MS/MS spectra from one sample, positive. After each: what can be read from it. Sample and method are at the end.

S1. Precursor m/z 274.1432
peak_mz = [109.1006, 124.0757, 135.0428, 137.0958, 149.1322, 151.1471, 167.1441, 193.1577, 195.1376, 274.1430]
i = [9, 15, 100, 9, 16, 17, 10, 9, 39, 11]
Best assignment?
Likely Piperlonguminine, CC(C)CNC(=O)C=CC=Cc1ccc2c(c1)OCO2 or a close isomer (C16H19NO3, [M+H]+). Class: Benzodioxoles. This scan alone may not settle the call. Estimated probability 0.80. Retention time: 331 s.
Chance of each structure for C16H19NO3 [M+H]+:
Piperlonguminine, CC(C)CNC(=O)C=CC=Cc1ccc2c(c1)OCO2: 0.47
5-(1,3-benzodioxol-5-yl)-N-butan-2-ylpenta-2,4-dienamide, CCC(C)NC(=O)C=CC=Cc1ccc2c(c1)OCO2: 0.04
something else: 0.49
Peaks:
274.1430 C16H20NO3+ (precursor)
149.1322 C11H17+ (loss of C5H3NO3)
137.0958 C9H13O+ (loss of C7H7NO2)
135.0428 C8H7O2+ (loss of C8H13NO)
124.0757 C7H10NO+ (loss of C9H10O2)
109.1006 C8H13+ (loss of C8H7NO3)

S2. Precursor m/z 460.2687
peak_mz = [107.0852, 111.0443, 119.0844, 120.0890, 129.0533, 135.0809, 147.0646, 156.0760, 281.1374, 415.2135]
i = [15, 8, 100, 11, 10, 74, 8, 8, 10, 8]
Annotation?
Fragments with one fitting formula: 156.0760 C6H10N3O2+, 135.0809 C9H11O+, 119.0844 C9H11+, 111.0443 C6H7O2+, 107.0852 C8H11+. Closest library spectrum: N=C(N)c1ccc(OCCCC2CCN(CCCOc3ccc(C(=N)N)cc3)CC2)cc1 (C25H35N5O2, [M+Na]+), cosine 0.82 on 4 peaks; too weak to name it. Retention time: 377 s.

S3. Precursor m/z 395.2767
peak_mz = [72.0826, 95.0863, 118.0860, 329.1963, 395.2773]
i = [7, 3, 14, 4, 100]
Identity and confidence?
Best ion formula, uncertain: C23H39O5+. This scan alone may not settle the call. Retention time: 413 s.

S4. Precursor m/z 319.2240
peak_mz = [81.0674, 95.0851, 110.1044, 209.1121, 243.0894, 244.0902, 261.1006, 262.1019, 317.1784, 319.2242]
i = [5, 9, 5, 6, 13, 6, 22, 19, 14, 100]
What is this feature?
The ion is C18H32NaO3+. Another ion of the same compound would help confirm this. Retention time: 415 s.

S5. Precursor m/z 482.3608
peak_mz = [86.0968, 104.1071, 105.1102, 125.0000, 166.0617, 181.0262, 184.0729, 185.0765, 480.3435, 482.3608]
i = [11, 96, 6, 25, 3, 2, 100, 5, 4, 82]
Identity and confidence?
Likely the lipid LPC O-16:0 (C24H52NO6P, [M+H]+). Estimated probability 0.75. Retention time: 431 s.
Peaks:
482.3608 C24H53NO6P+ (precursor)
184.0729 C5H15NO4P+
125.0000 C2H6O4P+
104.1071 C5H14NO+
86.0968 C5H12N+

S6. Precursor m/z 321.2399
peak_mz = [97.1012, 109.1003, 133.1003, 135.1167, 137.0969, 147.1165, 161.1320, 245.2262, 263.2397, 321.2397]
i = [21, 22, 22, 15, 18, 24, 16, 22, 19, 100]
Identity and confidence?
Best ion formula, uncertain: C18H34NaO3+. Another ion of the same compound would help confirm this. Estimated probability 0.77. Retention time: 438 s.
Peaks:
321.2397 C18H34NaO3+ (precursor)
245.2262 C18H29+ (loss of H5NaO3)
161.1320 C12H17+ (loss of C6H17NaO3)
147.1165 C11H15+ (loss of C7H19NaO3)
135.1167 C10H15+ (loss of C8H19NaO3)
133.1003 C10H13+ (loss of C8H21NaO3)
109.1003 C8H13+
97.1012 C7H13+

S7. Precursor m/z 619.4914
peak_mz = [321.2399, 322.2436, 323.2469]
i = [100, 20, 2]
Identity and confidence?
Best ion formula, uncertain: C36H68NaO6+. Estimated probability 0.82. Retention time: 439 s.

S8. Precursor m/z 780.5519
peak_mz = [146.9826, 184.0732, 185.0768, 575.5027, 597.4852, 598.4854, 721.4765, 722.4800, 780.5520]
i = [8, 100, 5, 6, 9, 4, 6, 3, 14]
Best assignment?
Best ion formula, uncertain: C42H80NNaO8P+. Class: Glycerophospholipids. Estimated probability 0.62. Retention time: 533 s.
Peaks:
780.5520 C42H80NNaO8P+ (precursor)
721.4765 C39H71NaO8P+ (loss of C3H9N)
575.5027 C37H67O4+

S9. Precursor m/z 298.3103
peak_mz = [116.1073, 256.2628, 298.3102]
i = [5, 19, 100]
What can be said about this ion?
Ion C19H40NO+, likely [M+H]+ of C19H39NO; structure open. Estimated probability 0.93. Retention time: 556 s.
Peaks:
298.3102 C19H40NO+ (precursor)
256.2628 C16H34NO+ (loss of C3H6)
116.1073 C6H14NO+ (loss of C13H26)

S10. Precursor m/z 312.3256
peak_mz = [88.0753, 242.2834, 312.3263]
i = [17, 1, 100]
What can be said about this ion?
Ion C20H42NO+, likely [M+H]+ of C20H41NO; structure open. Estimated probability 0.99. Retention time: 564 s.
Chance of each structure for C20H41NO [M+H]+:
N-hexadecylbutanamide, CCCCCCCCCCCCCCCCNC(=O)CCC: 0.21
N-hexadecyl-2-methylpropanamide, CCCCCCCCCCCCCCCCNC(=O)C(C)C: 0.03
something else: 0.76
Peaks:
312.3263 C20H42NO+ (precursor)
242.2834 C16H36N+ (loss of C4H6O)
88.0753 C4H10NO+

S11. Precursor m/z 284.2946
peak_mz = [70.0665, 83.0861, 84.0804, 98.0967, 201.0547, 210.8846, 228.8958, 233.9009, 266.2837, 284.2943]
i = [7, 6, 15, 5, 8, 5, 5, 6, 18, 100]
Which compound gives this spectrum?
Ion C18H38NO+, likely [M+H]+ of C18H37NO; structure open. Retention time: 587 s.

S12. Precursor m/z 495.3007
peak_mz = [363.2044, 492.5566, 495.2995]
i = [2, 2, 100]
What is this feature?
Best ion formula, uncertain: C33H39N2O2+. This scan alone may not settle the call. Retention time: 588 s.

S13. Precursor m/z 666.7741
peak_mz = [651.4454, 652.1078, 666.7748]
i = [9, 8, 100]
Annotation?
Likely inorganic or metal-containing ion. This scan alone may not settle the call. Estimated probability 0.64. Retention time: 701 s.

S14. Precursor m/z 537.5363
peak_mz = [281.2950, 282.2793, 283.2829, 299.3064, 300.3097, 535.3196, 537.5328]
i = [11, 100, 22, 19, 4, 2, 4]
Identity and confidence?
[M+H]+ of C34H68N2O2; a weak lead is N-[2-(hexadecanoylamino)ethyl]hexadecanamide, CCCCCCCCCCCCCCCC(=O)NCCNC(=O)CCCCCCCCCCCCCCC or something close to it. Class: Fatty Acyls. Estimated probability 0.68. Retention time: 719 s.
Chance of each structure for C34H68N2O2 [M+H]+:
N-[2-(hexadecanoylamino)ethyl]hexadecanamide, CCCCCCCCCCCCCCCC(=O)NCCNC(=O)CCCCCCCCCCCCCCC: 0.68
something else: 0.32
Peaks:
537.5328 C34H69N2O2+ (precursor)
299.3064 C18H39N2O+
282.2793 C18H36NO+
281.2950 C18H37N2+

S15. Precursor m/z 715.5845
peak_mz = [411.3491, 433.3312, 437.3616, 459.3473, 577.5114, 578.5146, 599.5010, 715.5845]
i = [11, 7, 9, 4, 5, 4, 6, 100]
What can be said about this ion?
The ion is C43H80NaO6+. Retention time: 737 s.

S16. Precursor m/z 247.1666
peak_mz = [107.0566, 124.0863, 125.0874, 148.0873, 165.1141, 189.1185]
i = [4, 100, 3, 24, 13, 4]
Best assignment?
Best ion formula, uncertain: C12H19N6+. Estimated probability 0.74. Retention time: 788 s.
Peaks:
148.0873 C8H10N3+ (loss of C4H9N3)
124.0863 C6H10N3+ (loss of C6H9N3)

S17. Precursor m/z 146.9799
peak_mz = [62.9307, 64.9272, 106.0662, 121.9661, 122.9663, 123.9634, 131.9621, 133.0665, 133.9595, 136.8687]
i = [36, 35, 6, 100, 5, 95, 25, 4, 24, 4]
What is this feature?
Likely inorganic or metal-containing ion. Estimated probability 0.80. Retention time: 789 s.

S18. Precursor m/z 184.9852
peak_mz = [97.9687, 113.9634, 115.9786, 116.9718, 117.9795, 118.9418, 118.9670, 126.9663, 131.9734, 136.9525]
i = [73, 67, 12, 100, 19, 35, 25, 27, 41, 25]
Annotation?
Likely inorganic or metal-containing ion. This scan alone may not settle the call. Estimated probability 0.78. Retention time: 796 s.

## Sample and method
Source given for the study: food metagenome
Mass spectrometer: maXis
Study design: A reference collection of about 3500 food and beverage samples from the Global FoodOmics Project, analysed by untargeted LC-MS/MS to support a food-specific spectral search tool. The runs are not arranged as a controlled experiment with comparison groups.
Extract: ethanol
Material: food and beverage
Method: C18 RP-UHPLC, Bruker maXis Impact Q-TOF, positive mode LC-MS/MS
Title: Global Foodomics dataset 3500
